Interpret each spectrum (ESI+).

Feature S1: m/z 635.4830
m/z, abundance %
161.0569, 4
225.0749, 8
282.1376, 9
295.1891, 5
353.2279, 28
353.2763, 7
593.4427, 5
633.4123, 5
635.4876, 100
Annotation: Tentative composition C36H68NaO7+. This scan alone may not settle the call. Observed at 11.9 min.
Annotated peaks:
- 161.0569 C8H10NaO2+
- 353.2279 C18H34NaO5+
- 593.4427 C33H62NaO7+ loss of C3H6
- 635.4876 C36H68NaO7+ (precursor)

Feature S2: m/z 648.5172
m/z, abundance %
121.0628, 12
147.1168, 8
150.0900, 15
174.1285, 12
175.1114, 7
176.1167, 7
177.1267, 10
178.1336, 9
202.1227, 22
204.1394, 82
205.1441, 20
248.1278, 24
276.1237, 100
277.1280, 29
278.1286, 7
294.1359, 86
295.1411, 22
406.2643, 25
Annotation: Low-mass fragments fit 174.1285 C12H16N+, 147.1168 C11H15+. No confident formula. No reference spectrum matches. Observed at 11.9 min.

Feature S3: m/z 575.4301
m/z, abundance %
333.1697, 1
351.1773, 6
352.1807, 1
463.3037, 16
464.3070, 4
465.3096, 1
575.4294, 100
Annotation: Likely formula C33H60O6 ([M+Na]+, ion C33H60NaO6+). This scan alone may not settle the call. Observed at 12.0 min.
Possible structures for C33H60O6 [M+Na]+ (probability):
- tris(2-ethylhexyl) cyclohexane-1,2,4-tricarboxylate, CCCCC(CC)COC(=O)C1CCC(C(=O)OCC(CC)CCCC)C(C(=O)OCC(CC)CCCC)C1: 0.19
- tris(2-ethylhexyl) cyclohexane-1,3,5-tricarboxylate, CCCCC(CC)COC(=O)C1CC(C(=O)OCC(CC)CCCC)CC(C(=O)OCC(CC)CCCC)C1: 0.06
- other: 0.75
Annotated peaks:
- 333.1697 C17H26NaO5+
- 351.1773 C17H28NaO6+
- 463.3037 C25H44NaO6+
- 575.4294 C33H60NaO6+ (precursor)

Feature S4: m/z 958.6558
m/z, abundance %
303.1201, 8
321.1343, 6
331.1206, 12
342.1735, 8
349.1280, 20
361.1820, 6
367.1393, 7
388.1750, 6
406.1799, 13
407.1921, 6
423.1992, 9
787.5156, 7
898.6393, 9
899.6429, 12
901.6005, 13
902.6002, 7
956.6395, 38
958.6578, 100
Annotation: Precursor loses C4H8 to 902.6002, C2H4O2 to 898.6393. No confident formula. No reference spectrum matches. Observed at 12.0 min.

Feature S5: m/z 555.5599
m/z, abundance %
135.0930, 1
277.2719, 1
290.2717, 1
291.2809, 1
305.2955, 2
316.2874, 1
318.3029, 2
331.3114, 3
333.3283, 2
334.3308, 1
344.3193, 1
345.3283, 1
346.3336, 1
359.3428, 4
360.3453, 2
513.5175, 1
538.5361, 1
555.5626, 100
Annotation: Precursor loses NH3 to 538.5361, C3H6 to 513.5175. Formula candidates: C38H71N2+ (82% of fragment height). If right, neutral C38H70N2, [M+H]+. Assuming C38H71N2+: fragments: 538.5361 C38H68N+, 513.5175 C35H65N2+, 359.3428 C24H43N2+, 345.3283 C23H41N2+, 333.3283 C22H41N2+, 331.3114 C22H39N2+, 305.2955 C20H37N2+, 291.2809 C19H35N2+, 135.0930 C8H11N2+. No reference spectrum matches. Observed at 12.1 min.

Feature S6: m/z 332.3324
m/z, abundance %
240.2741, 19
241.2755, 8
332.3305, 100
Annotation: The ion is C23H42N+. Observed at 12.3 min.

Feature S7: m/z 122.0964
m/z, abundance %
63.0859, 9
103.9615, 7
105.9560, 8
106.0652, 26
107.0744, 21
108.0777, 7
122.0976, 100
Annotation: Likely formula C8H11N ([M+H]+, ion C8H12N+). This scan alone may not settle the call. Observed at 12.3 min.
Possible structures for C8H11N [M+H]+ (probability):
- 2,4,6-Trimethylpyridine, Cc1cc(C)nc(C)c1: 0.23
- 5-Ethyl-2-methylpyridine, CCc1ccc(C)nc1: 0.03
- 2,3,6-trimethylpyridine, Cc1ccc(C)c(C)n1: 0.03
- other: 0.71
Annotated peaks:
- 106.0652 C7H8N+ loss of CH4
- 122.0976 C8H12N+ (precursor)

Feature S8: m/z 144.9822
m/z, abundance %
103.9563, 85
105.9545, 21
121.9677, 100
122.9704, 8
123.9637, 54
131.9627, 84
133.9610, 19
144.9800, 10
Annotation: Reads as inorganic or metal-containing ion. Observed at 12.4 min.

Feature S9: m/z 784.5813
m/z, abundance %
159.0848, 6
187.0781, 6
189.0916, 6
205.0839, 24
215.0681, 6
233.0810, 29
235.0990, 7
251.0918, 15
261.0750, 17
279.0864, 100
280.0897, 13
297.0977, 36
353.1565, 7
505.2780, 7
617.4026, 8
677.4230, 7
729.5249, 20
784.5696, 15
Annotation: Tentative composition C44H83NO8P+. This scan alone may not settle the call. Observed at 12.4 min.

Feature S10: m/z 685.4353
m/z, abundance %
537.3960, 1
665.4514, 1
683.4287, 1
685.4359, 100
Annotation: The ion is C42H63NaO4P+. Another ion of the same compound would help confirm this. Observed at 12.7 min.

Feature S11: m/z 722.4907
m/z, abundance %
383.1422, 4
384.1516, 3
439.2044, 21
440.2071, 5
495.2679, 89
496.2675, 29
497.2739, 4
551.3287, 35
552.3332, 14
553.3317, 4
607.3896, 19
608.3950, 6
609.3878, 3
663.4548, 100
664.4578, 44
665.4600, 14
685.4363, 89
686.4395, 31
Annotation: No confident formula. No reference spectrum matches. Observed at 12.7 min.

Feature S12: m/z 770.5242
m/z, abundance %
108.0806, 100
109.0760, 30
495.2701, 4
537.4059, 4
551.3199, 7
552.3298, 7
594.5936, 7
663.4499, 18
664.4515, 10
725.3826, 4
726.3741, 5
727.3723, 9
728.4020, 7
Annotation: Low-mass fragments fit 109.0760 C6H9N2+, 108.0806 C7H10N+. No confident formula. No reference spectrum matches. Observed at 12.7 min.

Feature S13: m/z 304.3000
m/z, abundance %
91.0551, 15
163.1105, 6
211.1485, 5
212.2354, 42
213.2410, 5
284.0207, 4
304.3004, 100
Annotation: The ion is C21H38N+. This scan alone may not settle the call. Observed at 12.8 min.

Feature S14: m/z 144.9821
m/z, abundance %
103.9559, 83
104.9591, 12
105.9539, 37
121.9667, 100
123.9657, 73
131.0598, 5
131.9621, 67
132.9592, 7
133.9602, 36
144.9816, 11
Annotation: Reads as inorganic or metal-containing ion. Observed at 13.4 min.

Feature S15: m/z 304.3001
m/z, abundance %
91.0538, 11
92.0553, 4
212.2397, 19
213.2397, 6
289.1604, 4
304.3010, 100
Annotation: The ion is C21H38N+. This scan alone may not settle the call. Observed at 13.8 min.

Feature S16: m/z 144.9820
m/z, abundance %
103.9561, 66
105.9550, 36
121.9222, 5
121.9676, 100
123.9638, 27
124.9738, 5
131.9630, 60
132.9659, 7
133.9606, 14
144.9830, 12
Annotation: Reads as inorganic or metal-containing ion. Observed at 13.9 min.

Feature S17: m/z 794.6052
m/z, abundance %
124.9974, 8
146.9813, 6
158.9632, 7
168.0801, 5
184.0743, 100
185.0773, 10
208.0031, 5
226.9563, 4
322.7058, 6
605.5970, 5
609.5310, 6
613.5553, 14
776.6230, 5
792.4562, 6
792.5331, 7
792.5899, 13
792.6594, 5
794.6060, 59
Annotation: Likely formula C46H84NO7P ([M+H]+, ion C46H85NO7P+). Class: Glycerophospholipids. Observed at 14.2 min.
Annotated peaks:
- 184.0743 C5H15NO4P+
- 613.5553 C41H73O3+
- 794.6060 C46H85NO7P+ (precursor)

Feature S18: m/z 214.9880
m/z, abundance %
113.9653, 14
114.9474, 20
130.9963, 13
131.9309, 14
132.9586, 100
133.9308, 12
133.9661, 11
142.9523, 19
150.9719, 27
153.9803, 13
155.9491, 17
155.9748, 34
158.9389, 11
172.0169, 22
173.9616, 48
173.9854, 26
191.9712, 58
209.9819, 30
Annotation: Reads as inorganic or metal-containing ion. Observed at 14.3 min.

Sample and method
Species: Tunicata
Mass spectrometer: Bruker Maxis qTOF
Preparation in this study: Tunicate extracts analysed on a Bruker Maxis qTOF mass spectrometer.
Method: Bruker Maxis qTOF
Setting: South Africa marine collection
Material: tunicate extract
Study: South African Tunicate Collection
MassIVE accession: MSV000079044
